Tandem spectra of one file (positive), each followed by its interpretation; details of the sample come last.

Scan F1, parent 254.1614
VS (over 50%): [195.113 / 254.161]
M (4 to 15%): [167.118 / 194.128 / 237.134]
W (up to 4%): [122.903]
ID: [M+H]+ of C11H19N5O2; a weak lead is Verpacamide A, NC(N)=NCCCC1NC(=O)C2CCCN2C1=O or something close to it. Class: Carboxylic acids and derivatives. RT 24 s.
Peak assignments: 167.118 C9H15N2O+ loss of C2H5N3O | 194.128 C10H16N3O+ loss of CH4N2O | 195.113 C10H15N2O2+ loss of CH5N3 | 237.134 C11H17N4O2+ loss of NH3 | 254.161 precursor
Structure candidates for C11H19N5O2 [M+H]+, most likely first: Verpacamide A, NC(N)=NCCCC1NC(=O)C2CCCN2C1=O (0.60) | something else (0.40)

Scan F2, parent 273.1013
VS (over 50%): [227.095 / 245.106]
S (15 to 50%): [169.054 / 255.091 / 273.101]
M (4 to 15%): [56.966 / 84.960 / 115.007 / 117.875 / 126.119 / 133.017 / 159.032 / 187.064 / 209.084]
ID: Probably not a sample metabolite as such: calcium adduct ion, CaC11H21O5+. RT 126 s.

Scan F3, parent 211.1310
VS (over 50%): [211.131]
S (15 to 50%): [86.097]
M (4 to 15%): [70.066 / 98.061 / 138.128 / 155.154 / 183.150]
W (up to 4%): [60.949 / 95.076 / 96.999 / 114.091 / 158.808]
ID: By mass alone: 138.128 C9H16N+, 86.097 C5H12N+. RT 144 s.

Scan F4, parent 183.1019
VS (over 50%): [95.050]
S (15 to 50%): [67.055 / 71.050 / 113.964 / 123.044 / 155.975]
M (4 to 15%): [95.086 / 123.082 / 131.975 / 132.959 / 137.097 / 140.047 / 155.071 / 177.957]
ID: Likely formula C10H14O3 ([M+H]+, ion C10H15O3+). RT 149 s.
Peak assignments: 67.055 C5H7+ | 71.050 C4H7O+ | 95.050 C6H7O+ loss of C4H8O2 | 95.086 C7H11+ loss of C3H4O3 | 123.044 C7H7O2+ loss of C3H8O | 123.082 C8H11O+ loss of C2H4O2 | 137.097 C9H13O+ loss of CH2O2 | 140.047 C7H8O3+• | 155.071 C8H11O3+ loss of C2H4

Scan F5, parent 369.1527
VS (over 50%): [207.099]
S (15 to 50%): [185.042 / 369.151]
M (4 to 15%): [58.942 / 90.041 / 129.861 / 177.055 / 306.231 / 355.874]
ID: [M+Na]+ of C16H26O8; a weak lead is CC(=CCO)CCC=C(C)C(=O)OC1OC(CO)C(O)C(O)C1O or something close to it. RT 155 s.
Peak assignments: 177.055 C10H9O3+ | 185.042 C6H10NaO5+ | 207.099 C10H16NaO3+ | 369.151 precursor
Structure candidates for C16H26O8 [M+Na]+, most likely first: CC(=CCO)CCC=C(C)C(=O)OC1OC(CO)C(O)C(O)C1O (0.51) | something else (0.49)

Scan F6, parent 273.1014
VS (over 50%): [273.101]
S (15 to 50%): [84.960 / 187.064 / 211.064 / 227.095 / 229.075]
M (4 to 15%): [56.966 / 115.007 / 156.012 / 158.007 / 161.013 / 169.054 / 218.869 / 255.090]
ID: Probably not a sample metabolite as such: calcium adduct ion, CaC11H21O5+. RT 155 s.

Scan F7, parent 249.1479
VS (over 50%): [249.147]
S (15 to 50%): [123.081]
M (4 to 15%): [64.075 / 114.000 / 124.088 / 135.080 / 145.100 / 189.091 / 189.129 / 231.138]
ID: Mass differences fit H2O to 231.138. By mass alone: 123.081 C8H11O+. RT 159 s.

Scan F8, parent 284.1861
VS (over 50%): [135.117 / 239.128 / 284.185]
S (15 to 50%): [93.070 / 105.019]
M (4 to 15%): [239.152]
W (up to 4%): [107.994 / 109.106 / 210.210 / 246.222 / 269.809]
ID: Likely formula C15H22O4 ([M+NH4]+, ion C15H26NO4+). RT 162 s.
Peak assignments: 93.070 C7H9+ | 105.019 C3H5O4+ | 135.117 C10H15+ | 239.128 C13H19O4+ loss of C2H7N | 284.185 precursor

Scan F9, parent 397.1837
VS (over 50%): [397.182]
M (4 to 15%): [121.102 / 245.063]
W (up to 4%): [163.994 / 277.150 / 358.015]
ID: Tentative composition C18H30NaO8+. RT 175 s.
Peak assignments: 121.102 C9H13+ | 245.063 C8H14NaO7+ | 397.182 precursor

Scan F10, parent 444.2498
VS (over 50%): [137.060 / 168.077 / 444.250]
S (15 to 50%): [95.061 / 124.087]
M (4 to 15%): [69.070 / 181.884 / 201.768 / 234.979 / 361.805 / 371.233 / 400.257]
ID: Tentative composition C24H34N3O5+. A better scan would help confirm this. RT 176 s.
Peak assignments: 69.070 C5H9+ | 95.061 C5H7N2+ | 124.087 C6H10N3+ | 168.077 C7H10N3O2+ | 371.233 C22H31N2O3+ loss of C2H3NO2 | 444.250 precursor

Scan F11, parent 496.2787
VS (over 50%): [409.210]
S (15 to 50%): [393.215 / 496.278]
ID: Tentative formulas, best first: C26H39N3NaO5+ (76% of fragment height). RT 179 s.

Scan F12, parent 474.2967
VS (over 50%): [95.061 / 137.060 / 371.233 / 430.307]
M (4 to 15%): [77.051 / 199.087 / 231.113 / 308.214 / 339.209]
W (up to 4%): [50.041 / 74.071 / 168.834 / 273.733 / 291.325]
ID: Tentative composition C26H40N3O5+. RT 180 s.
Peak assignments: 95.061 C5H7N2+ | 199.087 C12H11N2O+ | 231.113 C13H15N2O2+ | 339.209 C21H27N2O2+ | 371.233 C22H31N2O3+ | 430.307 C25H40N3O3+ loss of CO2

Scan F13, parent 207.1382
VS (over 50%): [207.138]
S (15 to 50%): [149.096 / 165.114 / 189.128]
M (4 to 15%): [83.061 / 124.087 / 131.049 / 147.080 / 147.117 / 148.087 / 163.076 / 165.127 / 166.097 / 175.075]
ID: Composition C13H19O2+; not identified further. RT 180 s.
Peak assignments: 147.080 C10H11O+ loss of C3H8O | 147.117 C11H15+ loss of C2H4O2 | 149.096 C10H13O+ loss of C3H6O | 163.076 C10H11O2+ loss of C3H8 | 165.127 C11H17O+ loss of C2H2O | 189.128 C13H17O+ loss of H2O | 207.138 precursor
Structure candidates for C13H18O2 [M+H]+, most likely first: CC1=CCC2(O1)C(C)=CC(=O)CC2(C)C (0.10) | 2,4,4-trimethyl-3-(3-oxobutyl)cyclohexa-2,5-dien-1-one, CC(=O)CCC1=C(C)C(=O)C=CC1(C)C (0.09) | CC1=C2CC(C)CC(=O)C2(C)CCC1=O (0.08) | 4-Oxo-b-ionone, CC(=O)C=CC1=C(C)C(=O)CCC1(C)C (0.07) | something else (0.66)

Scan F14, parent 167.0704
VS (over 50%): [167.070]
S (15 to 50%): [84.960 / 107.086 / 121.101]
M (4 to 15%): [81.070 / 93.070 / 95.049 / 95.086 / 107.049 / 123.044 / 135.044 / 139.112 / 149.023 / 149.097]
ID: Likely formula C9H10O3 ([M+H]+, ion C9H11O3+). RT 180 s.
Peak assignments: 81.070 C6H9+ loss of C3H2O3 | 93.070 C7H9+ loss of C2H2O3 | 95.049 C6H7O+ loss of C3H4O2 | 95.086 C7H11+ loss of C2O3 | 107.049 C7H7O+ loss of C2H4O2 | 123.044 C7H7O2+ loss of C2H4O | 135.044 C8H7O2+ loss of CH4O | 167.070 precursor

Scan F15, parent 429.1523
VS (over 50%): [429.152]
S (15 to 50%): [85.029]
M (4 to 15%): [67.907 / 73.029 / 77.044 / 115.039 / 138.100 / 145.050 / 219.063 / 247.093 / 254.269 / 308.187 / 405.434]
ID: By mass alone: 145.050 C6H9O4+, 115.039 C5H7O3+, 85.029 C4H5O2+, 73.029 C3H5O2+. RT 181 s.

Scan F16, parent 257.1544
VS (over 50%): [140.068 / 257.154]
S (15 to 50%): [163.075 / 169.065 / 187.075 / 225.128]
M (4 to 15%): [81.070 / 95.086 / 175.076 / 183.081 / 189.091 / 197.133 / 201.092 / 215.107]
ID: Tentative composition C17H21O2+. RT 184 s.
Peak assignments: 81.070 C6H9+ | 95.086 C7H11+ | 163.075 C10H11O2+ loss of C7H10 | 169.065 C12H9O+ loss of C5H12O | 175.076 C11H11O2+ loss of C6H10 | 183.081 C13H11O+ loss of C4H10O | 187.075 C12H11O2+ loss of C5H10 | 189.091 C12H13O2+ loss of C5H8 | 197.133 C15H17+ loss of C2H4O2 | 201.092 C13H13O2+ loss of C4H8 | 215.107 C14H15O2+ loss of C3H6 | 225.128 C16H17O+ loss of CH4O | 257.154 precursor

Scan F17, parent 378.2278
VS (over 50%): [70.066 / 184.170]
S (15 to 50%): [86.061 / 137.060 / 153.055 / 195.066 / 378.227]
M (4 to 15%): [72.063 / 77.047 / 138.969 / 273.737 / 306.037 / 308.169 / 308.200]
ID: Tentative composition C21H32NO5+. RT 184 s.
Peak assignments: 70.066 C4H8N+ | 86.061 C4H8NO+ | 153.055 C8H9O3+ | 184.170 C11H22NO+ | 195.066 C10H11O4+ | 378.227 precursor

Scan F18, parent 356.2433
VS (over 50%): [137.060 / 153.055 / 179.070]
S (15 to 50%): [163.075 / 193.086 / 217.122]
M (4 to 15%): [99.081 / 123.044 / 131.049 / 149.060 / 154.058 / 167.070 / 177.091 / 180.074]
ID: Tentative composition C19H34NO5+. RT 185 s.
Peak assignments: 99.081 C6H11O+ | 123.044 C7H7O2+ | 131.049 C9H7O+ | 149.060 C9H9O2+ | 153.055 C8H9O3+ | 163.075 C10H11O2+ | 167.070 C9H11O3+ | 177.091 C11H13O2+ | 179.070 C10H11O3+ | 193.086 C11H13O3+

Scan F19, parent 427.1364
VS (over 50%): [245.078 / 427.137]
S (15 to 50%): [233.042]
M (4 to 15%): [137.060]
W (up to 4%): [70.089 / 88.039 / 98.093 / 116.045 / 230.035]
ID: Tentative composition C21H24NaO8+. RT 188 s.
Peak assignments: 233.042 C10H10NaO5+ | 245.078 C12H14NaO4+ | 427.137 precursor

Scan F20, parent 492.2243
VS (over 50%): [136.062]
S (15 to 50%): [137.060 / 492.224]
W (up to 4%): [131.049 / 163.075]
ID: Tentative formulas, best first: C26H30N5O5+ (84% of fragment height). By mass alone: 136.062 C5H6N5+. RT 189 s.

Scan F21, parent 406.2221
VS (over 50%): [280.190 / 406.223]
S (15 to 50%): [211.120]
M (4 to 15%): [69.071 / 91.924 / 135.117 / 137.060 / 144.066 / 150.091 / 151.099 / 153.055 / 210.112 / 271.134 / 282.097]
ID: By mass alone: 153.055 C8H9O3+, 144.066 C6H10NO3+, 135.117 C10H15+. RT 189 s.

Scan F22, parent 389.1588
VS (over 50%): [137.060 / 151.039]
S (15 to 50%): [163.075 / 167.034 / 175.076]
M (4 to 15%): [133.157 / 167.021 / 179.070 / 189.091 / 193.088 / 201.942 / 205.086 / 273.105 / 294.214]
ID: Tentative composition C21H25O7+. RT 190 s.
Peak assignments: 151.039 C8H7O3+ | 163.075 C10H11O2+ | 167.034 C8H7O4+ | 175.076 C11H11O2+ | 179.070 C10H11O3+ | 189.091 C12H13O2+ | 205.086 C12H13O3+
Structure candidates for C21H24O7 [M+H]+, most likely first: COc1cc(C(=O)CC2CC(O)CC(c3ccc(O)c(OC)c3)O2)ccc1O (0.06) | COc1cc(CC2OC(CC(=O)c3ccc(O)c(OC)c3)CC2O)ccc1O (0.05) | something else (0.89)

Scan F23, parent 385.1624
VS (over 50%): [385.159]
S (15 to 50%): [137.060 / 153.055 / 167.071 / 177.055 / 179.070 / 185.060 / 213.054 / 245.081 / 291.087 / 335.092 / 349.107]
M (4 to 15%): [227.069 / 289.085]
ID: Tentative formulas, best first: C20H26NaO6+ (64% of fragment height). By mass alone: 167.071 C9H11O3+, 153.055 C8H9O3+. RT 191 s.

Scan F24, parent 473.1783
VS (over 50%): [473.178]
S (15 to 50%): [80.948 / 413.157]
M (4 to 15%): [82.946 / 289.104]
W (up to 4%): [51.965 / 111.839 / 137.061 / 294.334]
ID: Tentative composition C23H30NaO9+. RT 192 s.

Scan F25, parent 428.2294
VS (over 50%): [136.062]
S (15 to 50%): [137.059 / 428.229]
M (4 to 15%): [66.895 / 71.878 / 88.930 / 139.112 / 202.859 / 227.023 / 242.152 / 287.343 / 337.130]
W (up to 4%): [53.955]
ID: Tentative composition C22H30N5O4+. RT 194 s.
Peak assignments: 136.062 C5H6N5+ | 139.112 C9H15O+ | 428.229 precursor
Structure candidates for C22H29N5O4 [M+H]+, most likely first: CCC(O)CCC(CC(=O)CCc1ccc(O)c(OC)c1)n1cnc2c(N)ncnc21 (in silico) (0.08) | COc1cc(CCC(=O)CC(CCCCCO)n2cnc3c(N)ncnc32)ccc1O (in silico) (0.07) | something else (0.85)

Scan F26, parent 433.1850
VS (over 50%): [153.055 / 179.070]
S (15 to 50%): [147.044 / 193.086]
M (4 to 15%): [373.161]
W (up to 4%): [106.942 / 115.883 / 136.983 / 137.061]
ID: Likely formula C23H28O8 ([M+H]+, ion C23H29O8+). Class: Diarylheptanoids. RT 198 s.
Peak assignments: 147.044 C9H7O2+ | 153.055 C8H9O3+ | 179.070 C10H11O3+ | 193.086 C11H13O3+

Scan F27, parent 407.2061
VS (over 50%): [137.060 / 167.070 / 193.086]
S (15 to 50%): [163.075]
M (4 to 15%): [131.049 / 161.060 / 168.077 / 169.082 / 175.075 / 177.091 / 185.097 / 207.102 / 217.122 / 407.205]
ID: Tentatively COc1cc(CCC(O)CC(O)CCc2cc(OC)c(O)c(OC)c2)ccc1O (C22H30O7, [M+H]+). Class: Diarylheptanoids. RT 202 s.
Peak assignments: 131.049 C9H7O+ | 161.060 C10H9O2+ | 163.075 C10H11O2+ | 167.070 C9H11O3+ | 175.075 C11H11O2+ | 177.091 C11H13O2+ | 185.097 C13H13O+ | 193.086 C11H13O3+ | 207.102 C12H15O3+ | 407.205 precursor
Structure candidates for C22H30O7 [M+H]+, most likely first: COc1cc(CCC(O)CC(O)CCc2cc(OC)c(O)c(OC)c2)ccc1O (0.66) | something else (0.34)

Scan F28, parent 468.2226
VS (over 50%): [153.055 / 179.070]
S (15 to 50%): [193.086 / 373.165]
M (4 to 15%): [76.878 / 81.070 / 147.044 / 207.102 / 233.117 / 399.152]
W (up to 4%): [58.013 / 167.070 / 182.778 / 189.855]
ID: Tentatively COc1cc(CCC(O)CC(CCc2cc(O)c(O)c(OC)c2)OC(C)=O)cc(O)c1O (C23H30O9, [M+NH4]+). Class: Diarylheptanoids. RT 204 s.
Peak assignments: 81.070 C6H9+ | 147.044 C9H7O2+ | 153.055 C8H9O3+ | 179.070 C10H11O3+ | 193.086 C11H13O3+ | 207.102 C12H15O3+ | 233.117 C14H17O3+ | 373.165 C21H25O6+ loss of C2H9NO3
Structure candidates for C23H30O9 [M+NH4]+, most likely first: COc1cc(CCC(O)CC(CCc2cc(O)c(O)c(OC)c2)OC(C)=O)cc(O)c1O (0.63) | something else (0.37)

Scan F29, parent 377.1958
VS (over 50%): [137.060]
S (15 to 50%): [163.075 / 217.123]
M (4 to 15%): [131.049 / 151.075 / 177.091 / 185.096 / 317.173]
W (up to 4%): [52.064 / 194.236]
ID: Likely Octahydrocurcumin, COc1cc(CCC(O)CC(O)CCc2ccc(O)c(OC)c2)ccc1O (C21H28O6, [M+H]+). Class: Diarylheptanoids. RT 205 s.
Peak assignments: 131.049 C9H7O+ | 151.075 C9H11O2+ from *CCc1ccc(O)c(OC)c1 | 163.075 C10H11O2+ | 177.091 C11H13O2+ | 185.096 C13H13O+ | 217.123 C14H17O2+
Structure candidates for C21H28O6 [M+H]+, most likely first: Octahydrocurcumin, COc1cc(CCC(O)CC(O)CCc2ccc(O)c(OC)c2)ccc1O (0.78) | something else (0.22)

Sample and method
Study organism: Homo sapiens
Acquired on: Q Exactive
Material: food: ginger
Method: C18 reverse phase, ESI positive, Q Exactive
Extract: methanol-water (1:1)
Project: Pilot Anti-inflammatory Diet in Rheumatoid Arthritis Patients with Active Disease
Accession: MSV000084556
